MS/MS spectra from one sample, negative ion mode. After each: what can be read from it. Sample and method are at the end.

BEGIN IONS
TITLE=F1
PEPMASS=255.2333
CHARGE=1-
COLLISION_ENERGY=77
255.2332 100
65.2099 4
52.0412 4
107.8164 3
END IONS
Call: Composition C16H31O2-; not identified further. A better scan would help confirm this. Retention 13.2 min.

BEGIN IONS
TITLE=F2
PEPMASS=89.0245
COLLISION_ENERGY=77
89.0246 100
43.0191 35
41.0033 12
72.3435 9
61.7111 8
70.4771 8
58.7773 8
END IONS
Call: Composition C3H5O3-; not identified further. Retention 13.2 min.
Peaks:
- m/z 41.0033 C2HO- (loss of CH4O2)
- m/z 43.0191 C2H3O- (loss of CH2O2)
- m/z 89.0246 C3H5O3- (precursor)

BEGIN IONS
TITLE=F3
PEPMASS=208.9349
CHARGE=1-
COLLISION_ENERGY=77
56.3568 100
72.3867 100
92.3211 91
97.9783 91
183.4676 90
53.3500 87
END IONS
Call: Tentative composition C2H6ClO5S2-. This ion alone may not settle the call. Some main peaks are unassigned, so the spectrum may be mixed. Retention 13.2 min.

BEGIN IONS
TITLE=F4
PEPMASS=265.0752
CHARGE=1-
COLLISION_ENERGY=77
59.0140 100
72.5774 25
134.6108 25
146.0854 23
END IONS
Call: Tentative composition C10H17O6S-. A better scan would help confirm this. Retention 13.2 min.
Peaks:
- m/z 59.0140 C2H3O2-

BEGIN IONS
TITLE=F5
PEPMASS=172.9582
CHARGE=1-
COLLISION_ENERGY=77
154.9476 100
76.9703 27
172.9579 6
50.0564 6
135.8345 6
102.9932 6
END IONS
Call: Reads as inorganic or metal-containing ion. Retention 13.2 min.

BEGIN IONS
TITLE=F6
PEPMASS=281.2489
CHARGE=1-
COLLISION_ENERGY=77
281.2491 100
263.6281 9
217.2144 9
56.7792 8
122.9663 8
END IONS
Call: Composition C18H33O2-; not identified further. A better scan would help confirm this. Retention 13.2 min.

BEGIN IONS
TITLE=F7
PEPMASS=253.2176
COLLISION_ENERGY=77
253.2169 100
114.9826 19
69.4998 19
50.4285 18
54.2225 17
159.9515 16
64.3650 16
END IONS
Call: Composition C16H29O2-; not identified further. A better scan would help confirm this. Some main peaks are unassigned, so the spectrum may be mixed. Retention 13.2 min.

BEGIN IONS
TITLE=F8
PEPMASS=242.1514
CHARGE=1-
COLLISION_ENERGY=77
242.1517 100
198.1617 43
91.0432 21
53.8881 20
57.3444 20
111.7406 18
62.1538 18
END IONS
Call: Composition C11H20N3O3-; not identified further. A better scan would help confirm this. Retention 13.2 min.

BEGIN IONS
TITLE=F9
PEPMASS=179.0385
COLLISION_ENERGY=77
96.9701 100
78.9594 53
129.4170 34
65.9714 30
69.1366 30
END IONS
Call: Reads as inorganic or metal-containing ion. Retention 13.2 min.

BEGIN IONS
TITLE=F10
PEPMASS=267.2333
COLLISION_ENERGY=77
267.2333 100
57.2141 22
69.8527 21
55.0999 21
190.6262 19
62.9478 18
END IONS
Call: Tentative composition C17H31O2-. A better scan would help confirm this. Some main peaks are unassigned, so the spectrum may be mixed. Retention 13.2 min.

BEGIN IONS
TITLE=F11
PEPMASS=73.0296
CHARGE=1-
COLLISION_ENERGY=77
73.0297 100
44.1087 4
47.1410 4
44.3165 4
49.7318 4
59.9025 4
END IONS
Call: Tentative composition C3H5O2-. A better scan would help confirm this. Retention 13.2 min.

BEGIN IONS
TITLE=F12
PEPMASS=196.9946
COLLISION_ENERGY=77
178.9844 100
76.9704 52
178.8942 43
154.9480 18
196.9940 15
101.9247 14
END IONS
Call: Reads as inorganic or metal-containing ion. Retention 13.2 min.

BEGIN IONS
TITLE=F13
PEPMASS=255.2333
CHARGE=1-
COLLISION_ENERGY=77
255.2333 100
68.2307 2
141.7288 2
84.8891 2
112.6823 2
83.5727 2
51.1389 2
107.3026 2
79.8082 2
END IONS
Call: Tentative composition C16H31O2-. A better scan would help confirm this. Retention 13.2 min.

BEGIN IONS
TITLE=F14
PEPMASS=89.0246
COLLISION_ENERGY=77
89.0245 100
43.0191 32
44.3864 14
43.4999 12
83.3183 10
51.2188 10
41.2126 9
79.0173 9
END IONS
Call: Composition C3H5O3-; not identified further. A better scan would help confirm this. Retention 13.2 min.

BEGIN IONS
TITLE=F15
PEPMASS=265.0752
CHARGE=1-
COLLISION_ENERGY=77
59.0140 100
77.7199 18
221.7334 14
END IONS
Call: Tentative composition C10H17O6S-. A better scan would help confirm this. Retention 13.2 min.
Peaks:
- m/z 59.0140 C2H3O2-

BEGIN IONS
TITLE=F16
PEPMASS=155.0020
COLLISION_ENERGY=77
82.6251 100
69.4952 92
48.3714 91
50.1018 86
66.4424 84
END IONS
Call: Tentative composition C3H7O5S-. A better scan would help confirm this. Retention 13.3 min.

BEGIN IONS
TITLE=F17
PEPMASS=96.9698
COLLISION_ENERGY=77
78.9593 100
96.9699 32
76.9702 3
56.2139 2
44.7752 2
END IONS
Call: Composition CH2ClO3-; not identified further. A better scan would help confirm this. Retention 13.3 min.
Peaks:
- m/z 78.9593 CClO2- (loss of H2O)
- m/z 96.9699 CH2ClO3- (precursor)
Structure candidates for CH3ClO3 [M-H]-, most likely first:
- chloromethanetriol, OC(O)(O)Cl, p=0.15
- none of these, p=0.85

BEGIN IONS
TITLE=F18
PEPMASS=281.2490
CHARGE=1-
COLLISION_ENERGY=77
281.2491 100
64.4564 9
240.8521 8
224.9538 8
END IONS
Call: Composition C18H33O2-; not identified further. A better scan would help confirm this. Retention 13.3 min.

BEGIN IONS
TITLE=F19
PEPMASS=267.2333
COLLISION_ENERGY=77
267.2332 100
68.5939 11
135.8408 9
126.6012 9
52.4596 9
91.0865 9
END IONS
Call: Tentative composition C17H31O2-. A better scan would help confirm this. Retention 13.3 min.

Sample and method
Organism: Escherichia coli
Instrument: Thermo Orbitrap Exploris 240
Dose: 4x MIC
Time: 4 h
Material: bacterial cell pellet
Strain: clinical isolate
Data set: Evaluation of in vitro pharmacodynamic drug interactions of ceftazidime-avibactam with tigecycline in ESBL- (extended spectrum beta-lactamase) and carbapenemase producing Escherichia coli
